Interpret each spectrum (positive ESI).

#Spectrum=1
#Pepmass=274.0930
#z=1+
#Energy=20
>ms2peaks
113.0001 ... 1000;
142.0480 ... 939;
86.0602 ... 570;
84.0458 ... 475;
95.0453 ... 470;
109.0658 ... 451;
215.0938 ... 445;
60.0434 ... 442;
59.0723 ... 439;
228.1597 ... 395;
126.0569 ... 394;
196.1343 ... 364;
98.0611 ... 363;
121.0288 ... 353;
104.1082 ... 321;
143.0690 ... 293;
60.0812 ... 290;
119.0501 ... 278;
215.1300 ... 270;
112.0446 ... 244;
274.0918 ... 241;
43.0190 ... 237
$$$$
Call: Losses from the precursor: C6H8O6 to 98.0611. Fragments with one fitting formula: 104.1082 C5H14NO+, 86.0602 C4H8NO+, 84.0458 C4H6NO+, 60.0812 C3H10N+, 60.0434 C2H6NO+, 43.0190 C2H3O+. Elutes at 44 s.

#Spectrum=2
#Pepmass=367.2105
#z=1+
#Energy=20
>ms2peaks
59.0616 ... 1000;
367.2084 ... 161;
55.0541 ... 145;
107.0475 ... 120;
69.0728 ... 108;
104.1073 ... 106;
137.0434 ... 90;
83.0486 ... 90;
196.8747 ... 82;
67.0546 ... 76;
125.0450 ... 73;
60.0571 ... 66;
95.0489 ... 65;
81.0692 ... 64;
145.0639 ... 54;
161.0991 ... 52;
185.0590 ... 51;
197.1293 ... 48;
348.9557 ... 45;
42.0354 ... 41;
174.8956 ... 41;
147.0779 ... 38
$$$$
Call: Fragments with one fitting formula: 104.1073 C5H14NO+, 67.0546 C5H7+, 59.0616 C2H7N2+, 55.0541 C4H7+. Elutes at 50 s.

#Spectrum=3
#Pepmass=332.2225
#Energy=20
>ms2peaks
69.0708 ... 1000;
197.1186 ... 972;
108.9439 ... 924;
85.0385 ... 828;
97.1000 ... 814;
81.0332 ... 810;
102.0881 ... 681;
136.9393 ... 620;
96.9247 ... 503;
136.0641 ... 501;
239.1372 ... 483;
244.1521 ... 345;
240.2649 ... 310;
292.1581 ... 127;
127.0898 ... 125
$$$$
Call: Fragments with one fitting formula: 97.1000 C7H13+, 85.0385 C3H5N2O+, 69.0708 C5H9+. Elutes at 47 s.

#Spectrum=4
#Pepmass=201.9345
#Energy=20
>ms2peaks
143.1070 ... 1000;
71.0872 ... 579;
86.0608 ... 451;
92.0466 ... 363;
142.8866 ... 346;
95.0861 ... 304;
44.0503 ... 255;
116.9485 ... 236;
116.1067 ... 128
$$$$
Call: Unassigned. Elutes at 46 s.

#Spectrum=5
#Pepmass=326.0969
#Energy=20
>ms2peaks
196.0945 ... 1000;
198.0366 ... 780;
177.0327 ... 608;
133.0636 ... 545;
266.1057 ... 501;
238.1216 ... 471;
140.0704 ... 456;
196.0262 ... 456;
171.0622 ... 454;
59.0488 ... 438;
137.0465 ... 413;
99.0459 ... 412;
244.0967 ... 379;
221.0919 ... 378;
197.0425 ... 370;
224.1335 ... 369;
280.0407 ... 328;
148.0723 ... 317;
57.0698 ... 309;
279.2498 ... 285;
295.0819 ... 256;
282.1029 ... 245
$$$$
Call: Fragments with one fitting formula: 59.0488 C3H7O+, 57.0698 C4H9+. Elutes at 41 s.

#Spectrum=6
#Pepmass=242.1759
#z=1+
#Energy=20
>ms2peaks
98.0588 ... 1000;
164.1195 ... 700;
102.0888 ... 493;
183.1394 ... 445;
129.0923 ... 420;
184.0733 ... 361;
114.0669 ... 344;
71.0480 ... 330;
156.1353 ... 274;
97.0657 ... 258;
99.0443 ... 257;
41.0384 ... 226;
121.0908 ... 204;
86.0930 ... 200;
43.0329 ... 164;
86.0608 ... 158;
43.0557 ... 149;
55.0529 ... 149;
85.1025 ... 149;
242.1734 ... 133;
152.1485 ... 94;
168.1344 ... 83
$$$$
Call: Fragments with one fitting formula: 86.0608 C4H8NO+, 85.1025 C6H13+, 55.0529 C4H7+, 43.0557 C3H7+, 41.0384 C3H5+. Elutes at 52 s.

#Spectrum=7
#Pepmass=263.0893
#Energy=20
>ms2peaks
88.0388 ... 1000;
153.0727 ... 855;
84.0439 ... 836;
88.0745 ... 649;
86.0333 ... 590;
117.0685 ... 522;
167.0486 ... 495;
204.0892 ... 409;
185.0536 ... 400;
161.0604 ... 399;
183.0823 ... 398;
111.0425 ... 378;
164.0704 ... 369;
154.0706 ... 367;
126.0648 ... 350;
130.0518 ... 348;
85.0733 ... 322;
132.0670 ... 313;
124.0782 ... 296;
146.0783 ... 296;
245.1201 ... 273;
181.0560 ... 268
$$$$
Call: Fragments with one fitting formula: 88.0745 C4H10NO+, 88.0388 C3H6NO2+. Elutes at 42 s.

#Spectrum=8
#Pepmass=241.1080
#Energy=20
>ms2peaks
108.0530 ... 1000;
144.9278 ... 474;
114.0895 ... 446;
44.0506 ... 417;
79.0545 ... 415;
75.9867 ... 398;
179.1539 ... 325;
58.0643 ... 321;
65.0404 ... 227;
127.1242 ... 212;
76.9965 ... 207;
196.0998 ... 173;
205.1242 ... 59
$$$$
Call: Losses from the precursor: C6H10O5 to 79.0545. Fragments with one fitting formula: 58.0643 C3H8N+, 44.0506 C2H6N+. Elutes at 50 s.

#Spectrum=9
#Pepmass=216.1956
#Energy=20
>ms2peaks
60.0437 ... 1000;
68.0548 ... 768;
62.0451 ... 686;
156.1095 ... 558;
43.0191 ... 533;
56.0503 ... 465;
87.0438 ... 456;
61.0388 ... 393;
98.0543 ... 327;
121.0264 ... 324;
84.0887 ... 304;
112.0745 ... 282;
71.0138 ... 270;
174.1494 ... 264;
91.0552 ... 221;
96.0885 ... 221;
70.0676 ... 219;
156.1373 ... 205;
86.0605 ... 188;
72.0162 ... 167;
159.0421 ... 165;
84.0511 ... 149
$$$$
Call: Best ion formula, uncertain: C12H26NO2+. Much of the strong signal is not assigned to this ion. The spectrum may be mixed. Elutes at 52 s.

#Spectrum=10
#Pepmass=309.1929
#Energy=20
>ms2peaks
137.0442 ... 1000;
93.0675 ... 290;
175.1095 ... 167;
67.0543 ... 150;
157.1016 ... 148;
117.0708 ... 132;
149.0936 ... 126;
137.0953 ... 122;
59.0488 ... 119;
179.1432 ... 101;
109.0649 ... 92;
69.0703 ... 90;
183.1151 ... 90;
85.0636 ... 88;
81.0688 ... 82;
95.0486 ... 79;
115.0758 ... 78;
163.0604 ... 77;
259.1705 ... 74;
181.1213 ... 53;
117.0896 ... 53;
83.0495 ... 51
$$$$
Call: Fragments with one fitting formula: 69.0703 C5H9+, 59.0488 C3H7O+. Formula candidates: C15H25N4O3+ (score 0.32, explains 100%). Elutes at 53 s.

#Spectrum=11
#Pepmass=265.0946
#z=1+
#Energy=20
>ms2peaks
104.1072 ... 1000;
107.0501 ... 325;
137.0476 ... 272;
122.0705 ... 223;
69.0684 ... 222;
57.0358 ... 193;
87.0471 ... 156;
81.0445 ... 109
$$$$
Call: Fragments with one fitting formula: 104.1072 C5H14NO+, 69.0684 C5H9+. Elutes at 44 s.

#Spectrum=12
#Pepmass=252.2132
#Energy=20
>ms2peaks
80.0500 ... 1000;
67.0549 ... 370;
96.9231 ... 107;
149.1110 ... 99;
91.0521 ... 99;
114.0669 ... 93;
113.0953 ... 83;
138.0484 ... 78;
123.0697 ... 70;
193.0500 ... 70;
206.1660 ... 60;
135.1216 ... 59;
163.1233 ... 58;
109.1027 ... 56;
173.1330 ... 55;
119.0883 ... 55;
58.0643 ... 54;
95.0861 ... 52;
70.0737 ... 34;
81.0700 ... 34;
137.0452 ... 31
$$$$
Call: No confident match or formula. Elutes at 48 s.

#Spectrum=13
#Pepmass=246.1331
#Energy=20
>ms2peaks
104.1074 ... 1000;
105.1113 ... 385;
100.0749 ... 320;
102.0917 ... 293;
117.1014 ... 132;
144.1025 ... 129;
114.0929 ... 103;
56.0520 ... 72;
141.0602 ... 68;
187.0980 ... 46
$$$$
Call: Losses from the precursor: C6H10O4 to 100.0749. Fragments with one fitting formula: 117.1014 C5H13N2O+, 114.0929 C6H12NO+, 104.1074 C5H14NO+. Elutes at 46 s.

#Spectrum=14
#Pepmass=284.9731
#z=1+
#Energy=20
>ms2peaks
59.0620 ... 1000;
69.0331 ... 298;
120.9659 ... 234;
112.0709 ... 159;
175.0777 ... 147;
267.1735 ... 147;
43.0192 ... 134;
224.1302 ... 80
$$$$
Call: Fragments with one fitting formula: 59.0620 C2H7N2+, 43.0192 C2H3O+. The spectrum may be mixed. Elutes at 47 s.

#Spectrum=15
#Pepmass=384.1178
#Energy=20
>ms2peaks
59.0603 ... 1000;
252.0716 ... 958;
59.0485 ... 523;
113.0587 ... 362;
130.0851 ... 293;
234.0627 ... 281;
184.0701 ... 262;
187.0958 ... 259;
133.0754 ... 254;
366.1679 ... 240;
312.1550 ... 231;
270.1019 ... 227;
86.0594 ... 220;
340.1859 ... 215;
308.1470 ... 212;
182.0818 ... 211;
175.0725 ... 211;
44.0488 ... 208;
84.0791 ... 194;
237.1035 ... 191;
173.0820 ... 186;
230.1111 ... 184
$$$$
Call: Fragments with one fitting formula: 86.0594 C4H8NO+, 84.0791 C5H10N+, 59.0603 C2H7N2+, 59.0485 C3H7O+, 44.0488 C2H6N+. Formula candidates: C19H18N3O6+ (score 0.18, explains 83%). Elutes at 43 s.

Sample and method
Source given for the study: Mesocricetus auratus
Acquired on: Agilent 6545 QTOF
Sample metadata: chromatography: Reversed phase; Agilent InfinityLab Poroshell 120 EC-C18 (100 x 3mm,2.7um); material: Brain
Title: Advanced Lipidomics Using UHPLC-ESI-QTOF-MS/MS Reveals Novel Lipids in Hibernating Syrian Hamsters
